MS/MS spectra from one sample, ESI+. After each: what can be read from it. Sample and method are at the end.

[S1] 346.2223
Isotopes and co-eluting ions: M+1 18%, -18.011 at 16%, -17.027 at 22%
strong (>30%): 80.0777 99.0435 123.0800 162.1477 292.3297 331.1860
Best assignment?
Best ion formula, uncertain: C17H32NO6+. Observed at 5.7 min. CE 30.
Assigned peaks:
- m/z 162.1477 C8H20NO2+
- m/z 123.0800 C8H11O+
- m/z 99.0435 C5H7O2+

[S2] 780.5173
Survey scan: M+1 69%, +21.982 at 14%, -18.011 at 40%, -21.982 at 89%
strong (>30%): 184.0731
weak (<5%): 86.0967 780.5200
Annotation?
Best ion formula, uncertain: C43H75NO9P+. Class: Glycerophospholipids. Observed at 5.7 min. CE 30.
Assigned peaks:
- m/z 780.5200 C43H75NO9P+ precursor
- m/z 184.0731 C5H15NO4P+
- m/z 86.0967 C5H12N+

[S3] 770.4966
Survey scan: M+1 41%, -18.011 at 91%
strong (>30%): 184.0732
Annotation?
Likely the lipid PS 35:4 (C41H72NO10P, [M+H]+). Observed at 5.7 min. CE 30.
Assigned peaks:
- m/z 184.0732 C5H15NO4P+

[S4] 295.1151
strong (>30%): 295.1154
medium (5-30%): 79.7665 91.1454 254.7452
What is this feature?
Ion formula C13H20NaO6+; adduct and structure open. Another ion of the same compound would help confirm this. The spectrum may be mixed. Observed at 5.7 min. CE 30.

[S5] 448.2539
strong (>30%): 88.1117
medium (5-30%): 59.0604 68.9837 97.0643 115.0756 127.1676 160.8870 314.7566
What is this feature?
Best ion formula, uncertain: C21H38NO9+. This scan alone may not settle the call. The spectrum may be mixed. Observed at 5.7 min. CE 30.
Assigned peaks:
- m/z 115.0756 C6H11O2+
- m/z 97.0643 C6H9O+
- m/z 88.1117 C5H14N+

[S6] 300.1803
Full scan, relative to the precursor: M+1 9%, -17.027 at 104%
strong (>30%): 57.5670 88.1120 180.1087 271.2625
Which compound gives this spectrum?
Ion formula C15H26NO5+; adduct and structure open. Another ion of the same compound would help confirm this. Much of the strong signal is not assigned to this ion. Observed at 5.7 min. CE 30.

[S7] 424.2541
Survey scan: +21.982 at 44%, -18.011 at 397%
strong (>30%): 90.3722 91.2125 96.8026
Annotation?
Best ion formula, uncertain: C19H38NO9+. Another ion of the same compound would help confirm this. Much of the strong signal is not assigned to this ion. Observed at 5.7 min. CE 30.

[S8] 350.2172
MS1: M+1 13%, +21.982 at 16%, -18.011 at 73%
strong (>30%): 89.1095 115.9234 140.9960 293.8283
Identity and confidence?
Best ion formula, uncertain: C16H32NO7+. Another ion of the same compound would help confirm this. Much of the strong signal is not assigned to this ion. Observed at 5.7 min. CE 30.

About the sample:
Acquired on: Thermo Orbitrap ID-X Tribrid
Sample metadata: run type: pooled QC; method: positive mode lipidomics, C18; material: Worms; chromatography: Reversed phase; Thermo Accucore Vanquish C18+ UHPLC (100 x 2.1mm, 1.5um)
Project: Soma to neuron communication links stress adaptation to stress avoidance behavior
